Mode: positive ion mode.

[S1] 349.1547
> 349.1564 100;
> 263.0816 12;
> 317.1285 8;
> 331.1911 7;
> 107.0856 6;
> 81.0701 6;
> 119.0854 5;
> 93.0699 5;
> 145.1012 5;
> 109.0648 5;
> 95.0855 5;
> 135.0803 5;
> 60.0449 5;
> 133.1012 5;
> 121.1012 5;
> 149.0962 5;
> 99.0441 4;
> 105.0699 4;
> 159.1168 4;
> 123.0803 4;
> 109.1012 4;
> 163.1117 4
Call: Composition C21H21N2O3+; not identified further. A better scan would help confirm this. Estimated probability 0.95. RT 3.8 min.
Annotated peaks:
- 349.1564 = C21H21N2O3+ (precursor)
- 317.1285 = C20H17N2O2+ (loss of CH4O)
- 263.0816 = C16H11N2O2+ (loss of C5H10O)
- 163.1117 = C11H15O+
- 149.0962 = C10H13O+
- 119.0854 = C9H11+
- 109.1012 = C8H13+
- 109.0648 = C7H9O+
- 107.0856 = C8H11+
- 105.0699 = C8H9+
- 99.0441 = C5H7O2+
- 95.0855 = C7H11+
- 93.0699 = C7H9+
- 81.0701 = C6H9+
- 60.0449 = C2H6NO+

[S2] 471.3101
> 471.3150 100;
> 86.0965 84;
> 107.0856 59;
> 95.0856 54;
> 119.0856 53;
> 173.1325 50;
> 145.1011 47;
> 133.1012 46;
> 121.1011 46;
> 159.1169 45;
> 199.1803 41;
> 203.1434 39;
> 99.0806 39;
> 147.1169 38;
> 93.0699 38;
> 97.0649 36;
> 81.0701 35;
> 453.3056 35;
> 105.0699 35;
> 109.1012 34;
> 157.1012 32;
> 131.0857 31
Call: Fragments with one fitting formula: 119.0856 C9H11+, 109.1012 C8H13+, 107.0856 C8H11+, 105.0699 C8H9+, 99.0806 C6H11O+, 97.0649 C6H9O+, 95.0856 C7H11+, 93.0699 C7H9+, 86.0965 C5H12N+, 81.0701 C6H9+. Commonly read as 86.0965 (leucine or isoleucine immonium), though other structures fit. No formula scored well. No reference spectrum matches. RT 3.9 min.

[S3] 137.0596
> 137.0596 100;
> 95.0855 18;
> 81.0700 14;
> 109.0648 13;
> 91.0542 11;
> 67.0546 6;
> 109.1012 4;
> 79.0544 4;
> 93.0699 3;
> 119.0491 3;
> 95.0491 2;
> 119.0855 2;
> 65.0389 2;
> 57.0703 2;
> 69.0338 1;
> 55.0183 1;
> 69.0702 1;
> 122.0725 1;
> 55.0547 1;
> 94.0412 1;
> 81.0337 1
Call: C8H9O2+; most likely C8H8O2 as [M+H]+. No structure assigned. Estimated probability 0.80. RT 4.0 min.
Annotated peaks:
- 137.0596 = C8H9O2+ (precursor)
- 119.0491 = C8H7O+ (loss of H2O)
- 109.0648 = C7H9O+ (loss of CO)
- 95.0491 = C6H7O+ (loss of C2H2O)
- 93.0699 = C7H9+ (loss of CO2)
- 91.0542 = C7H7+ (loss of CH2O2)
- 81.0700 = C6H9+ (loss of C2O2)
- 81.0337 = C5H5O+ (loss of C3H4O)
- 79.0544 = C6H7+ (loss of C2H2O2)
- 69.0338 = C4H5O+ (loss of C4H4O)
- 67.0546 = C5H7+ (loss of C3H2O2)
- 65.0389 = C5H5+ (loss of C3H4O2)
- 55.0547 = C4H7+ (loss of C4H2O2)
- 55.0183 = C3H3O+ (loss of C5H6O)

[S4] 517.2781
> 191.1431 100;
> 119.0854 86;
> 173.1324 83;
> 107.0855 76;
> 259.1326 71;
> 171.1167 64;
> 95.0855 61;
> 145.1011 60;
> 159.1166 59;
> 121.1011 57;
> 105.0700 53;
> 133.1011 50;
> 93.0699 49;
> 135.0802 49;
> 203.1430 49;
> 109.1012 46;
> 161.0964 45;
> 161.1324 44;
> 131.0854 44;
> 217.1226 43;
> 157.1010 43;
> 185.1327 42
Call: Best ion formula, uncertain: C29H41O8+. Another ion of the same compound would help confirm this. Estimated probability 0.84. RT 4.1 min.
Annotated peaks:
- 259.1326 = C16H19O3+
- 217.1226 = C14H17O2+
- 203.1430 = C14H19O+
- 191.1431 = C13H19O+
- 185.1327 = C14H17+
- 171.1167 = C13H15+
- 161.0964 = C11H13O+
- 119.0854 = C9H11+
- 109.1012 = C8H13+
- 107.0855 = C8H11+
- 105.0700 = C8H9+
- 95.0855 = C7H11+
- 93.0699 = C7H9+

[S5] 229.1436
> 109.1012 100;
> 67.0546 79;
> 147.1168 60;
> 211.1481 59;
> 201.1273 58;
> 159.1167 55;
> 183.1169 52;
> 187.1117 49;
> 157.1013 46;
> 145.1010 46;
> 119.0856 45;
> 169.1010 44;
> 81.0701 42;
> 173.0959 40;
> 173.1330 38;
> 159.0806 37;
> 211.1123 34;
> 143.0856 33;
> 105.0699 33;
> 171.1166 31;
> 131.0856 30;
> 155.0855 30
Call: Fragments with one fitting formula: 109.1012 C8H13+, 81.0701 C6H9+, 67.0546 C5H7+. No formula scored well. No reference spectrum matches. RT 4.1 min.

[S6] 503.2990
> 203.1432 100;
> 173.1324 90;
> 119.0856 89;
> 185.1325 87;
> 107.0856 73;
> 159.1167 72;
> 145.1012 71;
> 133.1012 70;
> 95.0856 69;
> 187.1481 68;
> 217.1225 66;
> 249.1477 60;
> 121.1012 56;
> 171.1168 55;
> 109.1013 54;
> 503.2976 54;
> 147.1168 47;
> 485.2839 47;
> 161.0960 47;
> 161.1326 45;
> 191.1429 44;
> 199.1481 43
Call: Best ion formula, uncertain: C29H43O7+. Another ion of the same compound would help confirm this. Estimated probability 0.89. RT 4.1 min.
Annotated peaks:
- 503.2976 = C29H43O7+ (precursor)
- 249.1477 = C15H21O3+
- 217.1225 = C14H17O2+
- 203.1432 = C14H19O+
- 199.1481 = C15H19+
- 191.1429 = C13H19O+
- 187.1481 = C14H19+
- 185.1325 = C14H17+
- 171.1168 = C13H15+
- 161.0960 = C11H13O+
- 119.0856 = C9H11+
- 109.1013 = C8H13+
- 107.0856 = C8H11+
- 95.0856 = C7H11+

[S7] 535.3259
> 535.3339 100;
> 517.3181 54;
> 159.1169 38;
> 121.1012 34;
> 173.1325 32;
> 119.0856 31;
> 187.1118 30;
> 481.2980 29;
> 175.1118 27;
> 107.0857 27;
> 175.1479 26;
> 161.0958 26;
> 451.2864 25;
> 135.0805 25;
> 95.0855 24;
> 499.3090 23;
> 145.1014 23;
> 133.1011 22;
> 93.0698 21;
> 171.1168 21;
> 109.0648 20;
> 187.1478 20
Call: Fragments with one fitting formula: 171.1168 C13H15+, 119.0856 C9H11+, 109.0648 C7H9O+, 107.0857 C8H11+, 95.0855 C7H11+, 93.0698 C7H9+. No formula scored well. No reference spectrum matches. RT 4.2 min.

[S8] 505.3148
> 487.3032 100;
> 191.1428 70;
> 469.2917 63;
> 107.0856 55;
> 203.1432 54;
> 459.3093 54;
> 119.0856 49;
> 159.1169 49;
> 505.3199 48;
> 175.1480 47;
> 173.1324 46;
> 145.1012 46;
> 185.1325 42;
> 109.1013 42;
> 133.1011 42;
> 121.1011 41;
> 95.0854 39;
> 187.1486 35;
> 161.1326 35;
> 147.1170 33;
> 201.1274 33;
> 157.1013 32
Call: Best ion formula, uncertain: C29H45O7+. Estimated probability 0.55. RT 4.2 min.
Annotated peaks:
- 505.3199 = C29H45O7+ (precursor)
- 459.3093 = C28H43O5+ (loss of CH2O2)
- 203.1432 = C14H19O+
- 201.1274 = C14H17O+
- 191.1428 = C13H19O+
- 187.1486 = C14H19+
- 185.1325 = C14H17+
- 175.1480 = C13H19+
- 119.0856 = C9H11+
- 109.1013 = C8H13+
- 107.0856 = C8H11+
- 95.0854 = C7H11+

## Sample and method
Source given for the study: environmental samples
Acquired on: Q Exactive
Method: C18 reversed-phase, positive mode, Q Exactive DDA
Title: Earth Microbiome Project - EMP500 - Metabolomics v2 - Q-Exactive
